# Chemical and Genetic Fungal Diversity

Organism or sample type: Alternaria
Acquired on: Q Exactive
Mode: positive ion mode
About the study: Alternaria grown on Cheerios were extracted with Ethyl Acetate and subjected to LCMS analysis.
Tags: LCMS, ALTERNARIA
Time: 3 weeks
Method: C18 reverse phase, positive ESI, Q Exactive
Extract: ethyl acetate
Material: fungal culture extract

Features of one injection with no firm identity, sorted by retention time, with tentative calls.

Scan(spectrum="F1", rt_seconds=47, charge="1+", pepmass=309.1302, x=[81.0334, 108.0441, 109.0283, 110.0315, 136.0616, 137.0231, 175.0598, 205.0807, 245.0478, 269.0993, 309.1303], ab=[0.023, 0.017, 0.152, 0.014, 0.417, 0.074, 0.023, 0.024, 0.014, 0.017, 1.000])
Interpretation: Ion formula probably C14H22NaO6+. The call may need more than this one scan.

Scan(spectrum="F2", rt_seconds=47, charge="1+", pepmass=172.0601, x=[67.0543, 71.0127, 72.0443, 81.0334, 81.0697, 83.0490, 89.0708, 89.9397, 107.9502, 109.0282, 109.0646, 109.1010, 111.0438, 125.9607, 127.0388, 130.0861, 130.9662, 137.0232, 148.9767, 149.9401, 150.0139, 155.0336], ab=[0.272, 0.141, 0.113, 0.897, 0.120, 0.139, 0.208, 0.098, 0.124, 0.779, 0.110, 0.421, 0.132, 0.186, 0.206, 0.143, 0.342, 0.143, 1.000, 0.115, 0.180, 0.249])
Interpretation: C7H10NO4+; most likely C7H6O4 as [M+NH4]+. No structure assigned.
Assigned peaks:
67.0543 = C5H7+
71.0127 = C3H3O2+
81.0334 = C5H5O+
81.0697 = C6H9+
83.0490 = C5H7O+
109.0282 = C6H5O2+
111.0438 = C6H7O2+
127.0388 = C6H7O3+
137.0232 = C7H5O3+
155.0336 = C7H7O4+

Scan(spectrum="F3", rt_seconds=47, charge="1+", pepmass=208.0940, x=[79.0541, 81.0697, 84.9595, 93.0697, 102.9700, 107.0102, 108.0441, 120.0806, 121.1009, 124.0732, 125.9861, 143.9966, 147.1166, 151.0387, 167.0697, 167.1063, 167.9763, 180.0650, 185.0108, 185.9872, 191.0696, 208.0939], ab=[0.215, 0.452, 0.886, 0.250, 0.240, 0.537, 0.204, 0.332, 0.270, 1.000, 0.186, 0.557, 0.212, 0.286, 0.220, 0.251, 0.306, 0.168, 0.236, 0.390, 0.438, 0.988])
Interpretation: Ion formula C9H15NNaO3+; adduct and structure open. This ion alone may not settle the call.

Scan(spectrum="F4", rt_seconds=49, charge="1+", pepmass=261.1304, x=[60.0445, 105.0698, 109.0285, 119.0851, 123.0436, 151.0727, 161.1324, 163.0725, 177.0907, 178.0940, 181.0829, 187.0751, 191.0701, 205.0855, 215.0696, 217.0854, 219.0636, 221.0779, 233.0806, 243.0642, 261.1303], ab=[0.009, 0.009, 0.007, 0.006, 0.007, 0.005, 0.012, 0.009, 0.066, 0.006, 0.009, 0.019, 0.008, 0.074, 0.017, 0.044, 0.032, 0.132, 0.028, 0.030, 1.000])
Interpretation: Ion formula C10H22NaO6+; adduct and structure open. This ion alone may not settle the call.

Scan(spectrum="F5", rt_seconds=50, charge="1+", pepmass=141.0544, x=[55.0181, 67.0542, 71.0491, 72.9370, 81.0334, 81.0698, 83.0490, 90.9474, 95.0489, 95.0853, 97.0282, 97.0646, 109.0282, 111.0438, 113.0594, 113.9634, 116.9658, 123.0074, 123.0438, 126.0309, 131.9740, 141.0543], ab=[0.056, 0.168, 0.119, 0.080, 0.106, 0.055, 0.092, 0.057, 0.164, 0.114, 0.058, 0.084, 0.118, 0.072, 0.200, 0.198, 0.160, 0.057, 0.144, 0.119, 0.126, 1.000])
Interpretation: C7H9O3+; most likely C7H8O3 as [M+H]+. No structure assigned.
Assigned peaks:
55.0181 = C3H3O+
67.0542 = C5H7+
71.0491 = C4H7O+
81.0334 = C5H5O+
83.0490 = C5H7O+
95.0489 = C6H7O+
97.0282 = C5H5O2+
97.0646 = C6H9O+
109.0282 = C6H5O2+
111.0438 = C6H7O2+
113.0594 = C6H9O2+
123.0438 = C7H7O2+
126.0309 = C6H6O3+•
141.0543 = C7H9O3+ (precursor)

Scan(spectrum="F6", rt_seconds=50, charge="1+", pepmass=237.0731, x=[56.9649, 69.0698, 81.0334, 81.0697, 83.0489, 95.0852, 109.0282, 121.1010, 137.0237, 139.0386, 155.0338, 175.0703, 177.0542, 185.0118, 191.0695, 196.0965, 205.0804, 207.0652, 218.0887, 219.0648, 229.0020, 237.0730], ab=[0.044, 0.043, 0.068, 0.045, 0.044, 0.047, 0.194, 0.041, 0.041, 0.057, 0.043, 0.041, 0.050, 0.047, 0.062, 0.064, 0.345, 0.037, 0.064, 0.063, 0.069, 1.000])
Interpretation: Ion formula probably C10H14NaO5+. This scan alone may not settle the call.

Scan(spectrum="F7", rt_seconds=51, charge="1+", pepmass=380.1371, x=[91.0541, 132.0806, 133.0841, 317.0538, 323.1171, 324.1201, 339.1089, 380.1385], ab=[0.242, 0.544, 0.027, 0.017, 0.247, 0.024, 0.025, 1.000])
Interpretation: [M+H]+ of C24H17N3O2, probably Benzomalvin B, CN1C(=O)c2ccccc2-n2c(nc3ccccc3c2=O)C1=Cc1ccccc1. Likely class: Pyrimidodiazepines.
Assigned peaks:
91.0541 = C7H7+ benzyl/tropylium
132.0806 = C9H10N+
323.1171 = C22H15N2O+
380.1385 = C24H18N3O2+ (precursor)
Possible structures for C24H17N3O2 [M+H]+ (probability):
Benzomalvin B, CN1C(=O)c2ccccc2-n2c(nc3ccccc3c2=O)C1=Cc1ccccc1: 0.72
other: 0.28

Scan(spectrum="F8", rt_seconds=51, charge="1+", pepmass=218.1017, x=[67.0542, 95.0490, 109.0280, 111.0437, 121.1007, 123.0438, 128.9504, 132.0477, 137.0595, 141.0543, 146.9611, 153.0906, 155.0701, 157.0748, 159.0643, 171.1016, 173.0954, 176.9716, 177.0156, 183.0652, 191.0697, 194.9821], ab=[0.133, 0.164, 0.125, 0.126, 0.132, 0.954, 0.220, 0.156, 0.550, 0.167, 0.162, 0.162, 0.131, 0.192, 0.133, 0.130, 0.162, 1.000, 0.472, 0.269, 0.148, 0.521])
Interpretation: Ion formula probably C9H16NO5+.

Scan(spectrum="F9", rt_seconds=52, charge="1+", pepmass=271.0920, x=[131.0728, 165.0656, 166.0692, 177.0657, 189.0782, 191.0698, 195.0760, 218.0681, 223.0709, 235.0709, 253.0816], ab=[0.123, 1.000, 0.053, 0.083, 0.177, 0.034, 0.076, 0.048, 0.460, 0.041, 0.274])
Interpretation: [M+H]+ of C11H14N2O6; best candidate, uncertain: O=C(CO)NC(CO)C(O)c1ccc([N+](=O)[O-])cc1. Likely class: Benzene and substituted derivatives.
Assigned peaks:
131.0728 = C9H9N+•
165.0656 = C8H9N2O2+
177.0657 = C9H9N2O2+
195.0760 = C9H11N2O3+
223.0709 = C10H11N2O4+
235.0709 = C11H11N2O4+
253.0816 = C11H13N2O5+
Possible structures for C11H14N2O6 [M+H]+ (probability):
O=C(CO)NC(CO)C(O)c1ccc([N+](=O)[O-])cc1: 0.67
other: 0.33

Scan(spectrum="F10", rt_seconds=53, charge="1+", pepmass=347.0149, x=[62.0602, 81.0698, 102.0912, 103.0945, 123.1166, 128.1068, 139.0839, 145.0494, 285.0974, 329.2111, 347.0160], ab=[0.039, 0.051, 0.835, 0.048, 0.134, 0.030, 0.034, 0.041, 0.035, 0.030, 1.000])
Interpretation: By mass alone: 123.1166 C9H15+, 102.0912 C5H12NO+, 81.0698 C6H9+. Candidate ion formulas, none certain: C13H17BrClN2O2+ (61% of fragment height). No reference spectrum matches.

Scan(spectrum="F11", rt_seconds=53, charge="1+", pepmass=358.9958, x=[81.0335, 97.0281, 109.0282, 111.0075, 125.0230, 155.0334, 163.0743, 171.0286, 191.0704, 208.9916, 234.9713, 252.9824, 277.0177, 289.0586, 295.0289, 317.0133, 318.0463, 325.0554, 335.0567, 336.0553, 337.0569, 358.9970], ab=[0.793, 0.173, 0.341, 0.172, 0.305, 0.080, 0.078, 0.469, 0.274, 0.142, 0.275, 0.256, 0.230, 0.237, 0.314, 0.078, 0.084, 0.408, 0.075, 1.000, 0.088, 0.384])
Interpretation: By mass alone: 125.0230 C6H5O3+, 111.0075 C5H3O3+, 109.0282 C6H5O2+, 97.0281 C5H5O2+, 81.0335 C5H5O+. No confident formula. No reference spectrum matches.

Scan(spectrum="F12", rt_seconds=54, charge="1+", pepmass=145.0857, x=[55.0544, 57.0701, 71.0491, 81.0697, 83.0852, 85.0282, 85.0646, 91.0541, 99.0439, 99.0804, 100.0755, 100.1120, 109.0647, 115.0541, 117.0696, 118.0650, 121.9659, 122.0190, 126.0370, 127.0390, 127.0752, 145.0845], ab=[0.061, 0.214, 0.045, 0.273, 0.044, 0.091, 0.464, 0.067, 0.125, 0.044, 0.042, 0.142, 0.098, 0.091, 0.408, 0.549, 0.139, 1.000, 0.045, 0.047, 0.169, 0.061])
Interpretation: C7H13O3+; most likely C7H12O3 as [M+H]+. No structure assigned.

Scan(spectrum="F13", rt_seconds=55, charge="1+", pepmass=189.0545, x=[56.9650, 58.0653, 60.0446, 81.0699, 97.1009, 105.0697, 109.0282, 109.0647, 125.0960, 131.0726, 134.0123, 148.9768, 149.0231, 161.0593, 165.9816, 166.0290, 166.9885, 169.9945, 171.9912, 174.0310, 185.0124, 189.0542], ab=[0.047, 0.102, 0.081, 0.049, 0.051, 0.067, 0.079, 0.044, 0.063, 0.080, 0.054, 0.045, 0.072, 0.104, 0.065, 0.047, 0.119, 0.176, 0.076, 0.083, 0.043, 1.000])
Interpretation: Ion formula probably C11H9O3+.

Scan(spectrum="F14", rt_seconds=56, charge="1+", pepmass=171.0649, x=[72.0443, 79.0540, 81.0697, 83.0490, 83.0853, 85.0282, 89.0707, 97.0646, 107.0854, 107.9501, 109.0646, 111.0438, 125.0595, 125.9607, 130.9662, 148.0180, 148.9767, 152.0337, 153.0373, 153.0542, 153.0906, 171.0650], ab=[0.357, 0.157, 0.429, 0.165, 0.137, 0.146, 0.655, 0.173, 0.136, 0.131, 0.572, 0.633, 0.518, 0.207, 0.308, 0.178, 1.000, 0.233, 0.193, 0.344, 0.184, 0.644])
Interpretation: C8H11O4+; most likely C8H10O4 as [M+H]+. No structure assigned.
Assigned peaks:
79.0540 = C6H7+
81.0697 = C6H9+
83.0490 = C5H7O+
83.0853 = C6H11+
85.0282 = C4H5O2+
97.0646 = C6H9O+
109.0646 = C7H9O+
111.0438 = C6H7O2+
125.0595 = C7H9O2+
153.0542 = C8H9O3+
171.0650 = C8H11O4+ (precursor)

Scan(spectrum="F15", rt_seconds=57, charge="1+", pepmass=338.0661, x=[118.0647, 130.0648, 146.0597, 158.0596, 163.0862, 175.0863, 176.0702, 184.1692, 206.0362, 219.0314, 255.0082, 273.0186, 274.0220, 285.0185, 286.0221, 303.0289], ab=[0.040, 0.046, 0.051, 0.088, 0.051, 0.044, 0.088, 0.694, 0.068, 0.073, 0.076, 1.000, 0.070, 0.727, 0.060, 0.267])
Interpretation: C12H18Cl2N3O4+; most likely C12H14Cl2N2O4 as [M+NH4]+. No structure assigned. Likely class: Benzene and substituted derivatives.
Assigned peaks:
118.0647 = C8H8N+
130.0648 = C9H8N+
146.0597 = C9H8NO+
158.0596 = C10H8NO+
163.0862 = C9H11N2O+
175.0863 = C10H11N2O+
176.0702 = C10H10NO2+
206.0362 = C11H9ClNO+
219.0314 = C11H8ClN2O+
255.0082 = C11H9Cl2N2O+
273.0186 = C11H11Cl2N2O2+
285.0185 = C12H11Cl2N2O2+
303.0289 = C12H13Cl2N2O3+
Possible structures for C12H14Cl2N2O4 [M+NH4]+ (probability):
NC(=O)c1ccc(C(O)C(CO)NC(=O)C(Cl)Cl)cc1: 0.18
O=CNc1ccc(C(O)C(CO)NC(=O)C(Cl)Cl)cc1 (in silico): 0.12
other: 0.70
